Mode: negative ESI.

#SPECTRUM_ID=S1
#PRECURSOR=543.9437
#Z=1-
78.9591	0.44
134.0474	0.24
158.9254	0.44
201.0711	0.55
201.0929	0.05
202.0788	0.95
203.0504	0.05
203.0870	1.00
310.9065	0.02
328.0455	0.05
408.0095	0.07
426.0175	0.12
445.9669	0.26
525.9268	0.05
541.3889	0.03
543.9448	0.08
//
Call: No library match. No confident formula. Mass differences fit H3PO4 to 445.9669. Elutes at 6.1 min. Energy setting: 40.

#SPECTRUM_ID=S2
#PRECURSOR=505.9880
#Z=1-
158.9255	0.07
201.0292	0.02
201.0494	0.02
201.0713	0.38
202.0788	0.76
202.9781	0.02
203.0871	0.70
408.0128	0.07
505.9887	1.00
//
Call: Probably not a sample metabolite as such: copper adduct ion, CuC13H18N3O12Cl-. (p = 0.57). Elutes at 6.4 min. Energy setting: 10.

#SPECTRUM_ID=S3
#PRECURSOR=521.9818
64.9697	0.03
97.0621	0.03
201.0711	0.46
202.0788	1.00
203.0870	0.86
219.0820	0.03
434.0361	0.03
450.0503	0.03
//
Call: Composition C10H15N5O14P3-; not identified further. Elutes at 6.4 min. Energy setting: 40.

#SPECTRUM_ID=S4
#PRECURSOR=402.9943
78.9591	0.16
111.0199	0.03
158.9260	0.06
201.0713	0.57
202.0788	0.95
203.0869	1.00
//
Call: Composition C9H13N2O12P2-; not identified further. Some main peaks are unassigned, so the spectrum may be mixed. Elutes at 6.4 min. Energy setting: 50.

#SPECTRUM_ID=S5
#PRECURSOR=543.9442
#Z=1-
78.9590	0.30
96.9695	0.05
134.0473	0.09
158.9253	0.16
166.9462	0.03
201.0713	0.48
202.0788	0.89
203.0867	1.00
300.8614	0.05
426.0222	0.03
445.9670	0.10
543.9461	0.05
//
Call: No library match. No confident formula. Mass differences fit H3PO4 to 445.9670. Elutes at 6.2 min. Energy setting: 40.

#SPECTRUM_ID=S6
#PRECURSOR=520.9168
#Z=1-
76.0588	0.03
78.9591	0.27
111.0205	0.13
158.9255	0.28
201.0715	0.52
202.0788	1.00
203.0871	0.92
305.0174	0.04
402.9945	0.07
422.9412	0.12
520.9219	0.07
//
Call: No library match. No confident formula. Mass differences fit H3PO4 to 422.9412. Elutes at 6.2 min. Energy setting: 40.

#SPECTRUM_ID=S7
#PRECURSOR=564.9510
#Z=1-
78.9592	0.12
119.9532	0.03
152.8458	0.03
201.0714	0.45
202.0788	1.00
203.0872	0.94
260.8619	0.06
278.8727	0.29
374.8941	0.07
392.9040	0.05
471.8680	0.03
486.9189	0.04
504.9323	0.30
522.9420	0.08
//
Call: Reads as inorganic or metal-containing ion. (p = 0.80). Elutes at 6.2 min. Energy setting: 40.

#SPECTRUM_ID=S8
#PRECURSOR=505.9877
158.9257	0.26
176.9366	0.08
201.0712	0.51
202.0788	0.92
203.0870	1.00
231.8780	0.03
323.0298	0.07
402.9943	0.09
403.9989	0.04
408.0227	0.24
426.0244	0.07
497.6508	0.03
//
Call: Probably not a sample metabolite as such: copper adduct ion, CuC13H18N3O12Cl-. (p = 0.57). Elutes at 6.3 min. Energy setting: 10.

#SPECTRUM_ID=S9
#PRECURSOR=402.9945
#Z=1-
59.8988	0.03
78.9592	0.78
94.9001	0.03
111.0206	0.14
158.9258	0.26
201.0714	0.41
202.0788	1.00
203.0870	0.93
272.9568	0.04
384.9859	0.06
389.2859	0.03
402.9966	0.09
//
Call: Composition C9H13N2O12P2-; not identified further. Some main peaks are unassigned, so the spectrum may be mixed. Elutes at 6.3 min. Energy setting: 50.

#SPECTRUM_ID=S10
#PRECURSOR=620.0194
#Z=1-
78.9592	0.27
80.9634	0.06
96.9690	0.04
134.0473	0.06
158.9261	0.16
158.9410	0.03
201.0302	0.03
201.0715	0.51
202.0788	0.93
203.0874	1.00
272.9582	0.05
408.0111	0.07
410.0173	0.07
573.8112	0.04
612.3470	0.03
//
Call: Likely formula C15H22N5O16P3 ([M-H]-, ion C15H21N5O16P3-). A better scan would help confirm this. (p = 0.90). Elutes at 6.2 min. Energy setting: 40.

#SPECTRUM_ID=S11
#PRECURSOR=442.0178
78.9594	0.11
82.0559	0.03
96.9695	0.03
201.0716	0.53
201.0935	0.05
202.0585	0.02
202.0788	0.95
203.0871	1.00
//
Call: Probably not a sample metabolite as such: copper adduct ion, CuC14H19O12-. (p = 0.54). Elutes at 6.2 min. Energy setting: 50.

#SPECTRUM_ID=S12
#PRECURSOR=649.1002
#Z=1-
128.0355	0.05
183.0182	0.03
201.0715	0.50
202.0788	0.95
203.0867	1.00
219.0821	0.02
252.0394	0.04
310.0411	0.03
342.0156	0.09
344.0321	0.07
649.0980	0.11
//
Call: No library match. Ranked ion formulas (unconfirmed): C23H25N2O20-, score 0.32. Elutes at 6.4 min. Energy setting: 40.

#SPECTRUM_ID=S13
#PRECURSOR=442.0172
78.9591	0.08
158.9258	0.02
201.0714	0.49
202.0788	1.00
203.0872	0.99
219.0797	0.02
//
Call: Probably not a sample metabolite as such: copper adduct ion, CuC14H19O12-. (p = 0.54). Elutes at 6.3 min. Energy setting: 50.

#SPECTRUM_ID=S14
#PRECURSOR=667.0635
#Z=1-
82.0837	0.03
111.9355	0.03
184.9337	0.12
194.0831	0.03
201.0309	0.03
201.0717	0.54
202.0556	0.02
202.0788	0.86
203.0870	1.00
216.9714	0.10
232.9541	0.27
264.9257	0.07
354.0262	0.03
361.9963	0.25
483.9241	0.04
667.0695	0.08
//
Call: Reads as inorganic or metal-containing ion. A better scan would help confirm this. (p = 0.78). Elutes at 6.4 min. Energy setting: 40.

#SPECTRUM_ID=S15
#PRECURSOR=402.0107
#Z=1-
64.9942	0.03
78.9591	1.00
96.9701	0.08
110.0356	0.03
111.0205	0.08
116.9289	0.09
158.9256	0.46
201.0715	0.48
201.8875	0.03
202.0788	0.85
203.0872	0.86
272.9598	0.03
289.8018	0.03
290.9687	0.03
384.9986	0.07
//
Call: [M-H]- of C9H15N3O11P2, probably Cytidine 5'-diphosphate, N=c1ccn(C2OC(COP(=O)(O)OP(=O)(O)O)C(O)C2O)c(O)n1. Some main peaks are unassigned, so the spectrum may be mixed. Elutes at 6.1 min. Energy setting: 40.

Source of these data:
Instrument: Thermo Orbitrap Exploris 120
Sample metadata: run type: pooled QC; chromatography: HILIC; Premier ZHILIC column (2.1 × 100 mm, 1.7 μm); material: Colon
Study: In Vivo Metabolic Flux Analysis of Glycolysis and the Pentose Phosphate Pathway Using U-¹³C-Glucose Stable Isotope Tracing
